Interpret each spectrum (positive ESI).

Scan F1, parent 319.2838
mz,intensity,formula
57.070,444,C4H9+
71.086,319,C5H11+
85.101,219,C6H13+
89.060,999,
102.075,51,
107.071,56,C4H11O3+
113.110,49,
127.895,49,
133.086,120,
151.096,269,C6H15O4+
ID: C18H39O4+; most likely C18H38O4 as [M+H]+. No structure assigned. Likely class: Organooxygen compounds. Retention 384 s.
Chance of each structure for C18H38O4 [M+H]+: Triethylene Glycol Monododecyl Ether, CCCCCCCCCCCCOCCOCCOCCO: 30% | none of these: 70%

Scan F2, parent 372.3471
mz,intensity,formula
283.231,38,
283.263,999,C18H35O2+ loss of C4H11NO
284.266,101,
372.347,275,precursor
ID: [M]+ of C22H46NO3; probably 2-hexadecanoyloxyethyl-(2-hydroxyethyl)-dimethylazanium, CCCCCCCCCCCCCCCC(=O)OCC[N+](C)(C)CCO or a near isomer. Retention 416 s.
Chance of each structure for C22H46NO3 [M]+: 2-hexadecanoyloxyethyl-(2-hydroxyethyl)-dimethylazanium, CCCCCCCCCCCCCCCC(=O)OCC[N+](C)(C)CCO: 79% | none of these: 21%

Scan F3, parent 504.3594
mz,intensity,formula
80.072,47,
95.033,44,
249.067,171,C13H14O3P+
305.129,255,C17H22O3P+
361.192,999,C21H30O3P+
362.195,58,
417.256,399,C25H38O3P+ loss of C5H13N
418.261,55,
473.319,312,C29H46O3P+ loss of CH5N
495.448,45,
ID: Ion formula probably C30H51NO3P+. This ion alone may not settle the call. Retention 543 s.

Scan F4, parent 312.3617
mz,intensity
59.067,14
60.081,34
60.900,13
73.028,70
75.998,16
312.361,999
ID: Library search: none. No confident formula. By mass alone: 73.028 C3H5O2+, 60.081 C3H10N+. Retention 549 s.

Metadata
Organism: Homo sapiens
Mass spectrometer: Q Exactive
This injection: time: 10:00 h; material: saliva; extract: 80% methanol
Title: SEED - Saliva Dataset
